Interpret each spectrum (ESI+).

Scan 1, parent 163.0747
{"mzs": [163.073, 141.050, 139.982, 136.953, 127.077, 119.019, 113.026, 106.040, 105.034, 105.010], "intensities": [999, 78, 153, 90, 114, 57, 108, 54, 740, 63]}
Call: Tentative formulas, best first: C10H11O2+ (score 0.36, explains 27%). Observed at 33 s.

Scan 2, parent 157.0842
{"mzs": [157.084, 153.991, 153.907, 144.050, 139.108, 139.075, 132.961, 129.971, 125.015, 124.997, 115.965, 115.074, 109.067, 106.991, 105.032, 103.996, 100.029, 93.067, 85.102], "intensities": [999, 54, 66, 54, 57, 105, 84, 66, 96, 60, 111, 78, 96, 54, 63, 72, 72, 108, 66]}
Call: Best ion formula, uncertain: C6H14NaO3+. The call may need more than this one scan. Observed at 34 s.

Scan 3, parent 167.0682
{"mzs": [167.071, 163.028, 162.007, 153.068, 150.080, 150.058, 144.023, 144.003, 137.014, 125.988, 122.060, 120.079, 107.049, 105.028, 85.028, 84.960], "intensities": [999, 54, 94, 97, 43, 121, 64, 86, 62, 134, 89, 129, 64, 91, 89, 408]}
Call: Reads as inorganic or metal-containing ion. A better scan would help confirm this. Estimated probability 0.73. Observed at 37 s.

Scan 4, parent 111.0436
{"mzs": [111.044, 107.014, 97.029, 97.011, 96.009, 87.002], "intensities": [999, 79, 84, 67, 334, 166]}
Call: Best ion formula, uncertain: C6H7O2+. A better scan would help confirm this. Observed at 37 s.

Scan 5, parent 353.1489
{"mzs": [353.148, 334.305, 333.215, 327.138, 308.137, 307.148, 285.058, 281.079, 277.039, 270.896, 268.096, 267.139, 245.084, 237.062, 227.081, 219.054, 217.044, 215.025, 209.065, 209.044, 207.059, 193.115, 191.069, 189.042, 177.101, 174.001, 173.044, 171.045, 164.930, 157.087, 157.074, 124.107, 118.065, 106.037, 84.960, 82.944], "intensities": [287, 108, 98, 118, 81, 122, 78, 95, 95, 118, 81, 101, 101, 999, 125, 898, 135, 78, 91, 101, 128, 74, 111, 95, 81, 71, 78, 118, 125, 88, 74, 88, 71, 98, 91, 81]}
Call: Best ion formula, uncertain: C20H21N2O4+. A better scan would help confirm this. Observed at 41 s.

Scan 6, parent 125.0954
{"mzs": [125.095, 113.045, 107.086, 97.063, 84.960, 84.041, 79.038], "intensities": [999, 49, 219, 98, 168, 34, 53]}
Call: Composition C8H13O+; not identified further. A better scan would help confirm this. Observed at 56 s.

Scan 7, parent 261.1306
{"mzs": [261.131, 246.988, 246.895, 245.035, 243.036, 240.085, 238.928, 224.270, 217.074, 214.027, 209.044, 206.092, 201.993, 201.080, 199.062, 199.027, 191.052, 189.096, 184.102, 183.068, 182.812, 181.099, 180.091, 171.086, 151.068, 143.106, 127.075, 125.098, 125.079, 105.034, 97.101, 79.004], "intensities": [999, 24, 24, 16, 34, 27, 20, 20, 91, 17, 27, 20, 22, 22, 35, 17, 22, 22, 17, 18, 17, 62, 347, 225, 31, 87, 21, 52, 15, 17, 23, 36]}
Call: Best ion formula, uncertain: C10H22NaO6+. This ion alone may not settle the call. Observed at 57 s.

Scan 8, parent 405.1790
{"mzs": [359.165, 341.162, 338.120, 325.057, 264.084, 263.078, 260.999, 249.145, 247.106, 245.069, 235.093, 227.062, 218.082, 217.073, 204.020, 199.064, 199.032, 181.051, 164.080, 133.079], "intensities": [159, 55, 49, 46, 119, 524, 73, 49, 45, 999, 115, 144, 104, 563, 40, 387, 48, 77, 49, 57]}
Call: Best ion formula, uncertain: C24H25N2O4+. A better scan would help confirm this. Estimated probability 0.74. Observed at 57 s.
Peaks: m/z 247.106 C13H15N2O3+; m/z 245.069 C16H9N2O+; m/z 218.082 C12H12NO3+; m/z 217.073 C12H11NO3+•; m/z 199.064 C12H9NO2+•

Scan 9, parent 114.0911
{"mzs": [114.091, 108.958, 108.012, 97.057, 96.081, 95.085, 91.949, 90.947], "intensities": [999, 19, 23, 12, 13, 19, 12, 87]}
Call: Best ion formula, uncertain: C6H12NO+. Observed at 59 s.

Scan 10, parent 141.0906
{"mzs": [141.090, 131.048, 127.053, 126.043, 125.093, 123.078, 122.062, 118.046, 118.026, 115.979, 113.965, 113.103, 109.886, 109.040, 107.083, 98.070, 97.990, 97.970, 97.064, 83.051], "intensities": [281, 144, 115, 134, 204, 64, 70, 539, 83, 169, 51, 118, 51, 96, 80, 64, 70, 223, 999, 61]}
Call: Composition C8H13O2+; not identified further. A better scan would help confirm this. Much of the strong signal is not assigned to this ion. Observed at 65 s.

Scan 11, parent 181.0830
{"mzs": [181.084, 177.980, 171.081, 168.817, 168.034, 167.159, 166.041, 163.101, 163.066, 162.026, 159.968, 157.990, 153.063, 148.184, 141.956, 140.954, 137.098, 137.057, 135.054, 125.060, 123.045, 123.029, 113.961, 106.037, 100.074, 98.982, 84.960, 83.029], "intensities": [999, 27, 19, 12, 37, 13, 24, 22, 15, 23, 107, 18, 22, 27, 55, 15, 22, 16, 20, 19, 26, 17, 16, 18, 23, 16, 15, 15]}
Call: Reads as inorganic or metal-containing ion. A better scan would help confirm this. Estimated probability 0.75. Observed at 67 s.

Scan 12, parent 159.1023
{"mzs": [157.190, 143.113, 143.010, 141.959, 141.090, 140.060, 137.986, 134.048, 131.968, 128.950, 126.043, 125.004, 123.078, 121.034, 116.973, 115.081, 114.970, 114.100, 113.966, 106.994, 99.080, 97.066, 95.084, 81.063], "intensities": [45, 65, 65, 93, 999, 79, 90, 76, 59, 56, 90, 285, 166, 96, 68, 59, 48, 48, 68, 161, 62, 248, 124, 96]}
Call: Ion C8H15O3+, likely [M+H]+ of C8H14O3; structure open. A better scan would help confirm this. Estimated probability 0.85. Observed at 68 s.
Peaks: m/z 141.090 C8H13O2+ (loss of H2O); m/z 99.080 C6H11O+ (loss of C2H4O2)

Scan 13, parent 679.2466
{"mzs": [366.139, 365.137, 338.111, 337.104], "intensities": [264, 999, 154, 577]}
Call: Best ion formula, uncertain: C35H35N8O5S+. A better scan would help confirm this. Estimated probability 0.59. Observed at 74 s.
Chance of each structure for C35H34N8O5S [M+H]+: [C-]#[N+]C(=Cc1cc2c(s1)-c1ccc(N(C)CCOC(=O)NCc3ccc(COc4nc(N)nc5nc[nH]c45)cc3)cc1C2(C)C)C(=O)OC: 0.09; COC(=O)C(C#N)=Cc1cc2c(s1)-c1ccc(N(C)CCOC(=O)NCc3ccc(COc4nc(N)nc5nc[nH]c45)cc3)cc1C2(C)C: 0.04; not listed: 0.87

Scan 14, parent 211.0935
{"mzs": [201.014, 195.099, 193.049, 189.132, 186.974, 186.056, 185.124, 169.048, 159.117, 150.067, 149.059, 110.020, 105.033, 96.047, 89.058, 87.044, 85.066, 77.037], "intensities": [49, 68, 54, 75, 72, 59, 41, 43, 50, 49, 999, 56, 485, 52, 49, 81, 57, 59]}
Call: Best ion formula, uncertain: C9H16NaO4+. A better scan would help confirm this. Observed at 78 s.

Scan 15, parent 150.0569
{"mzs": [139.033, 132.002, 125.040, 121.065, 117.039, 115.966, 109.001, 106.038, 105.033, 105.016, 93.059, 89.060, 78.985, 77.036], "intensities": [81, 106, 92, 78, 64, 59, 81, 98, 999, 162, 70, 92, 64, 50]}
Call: Low-mass fragments fit 89.060 C4H9O2+. Observed at 79 s.

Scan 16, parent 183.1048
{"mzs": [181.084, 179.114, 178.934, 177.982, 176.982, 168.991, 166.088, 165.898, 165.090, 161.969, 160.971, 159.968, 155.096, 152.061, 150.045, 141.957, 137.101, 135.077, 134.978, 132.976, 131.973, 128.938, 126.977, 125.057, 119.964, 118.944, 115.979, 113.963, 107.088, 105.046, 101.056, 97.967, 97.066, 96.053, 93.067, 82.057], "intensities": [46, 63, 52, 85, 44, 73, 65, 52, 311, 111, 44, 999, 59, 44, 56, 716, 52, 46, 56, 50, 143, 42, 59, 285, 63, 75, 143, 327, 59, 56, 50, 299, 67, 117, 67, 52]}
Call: Reads as inorganic or metal-containing ion. A better scan would help confirm this. Estimated probability 0.73. Observed at 87 s.

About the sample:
Organism or sample type: Homo sapiens
Instrument: maXis
Sample: material: feces
Data set: Danone fermentation study
Tags: fecal, fermentation, fermented foods
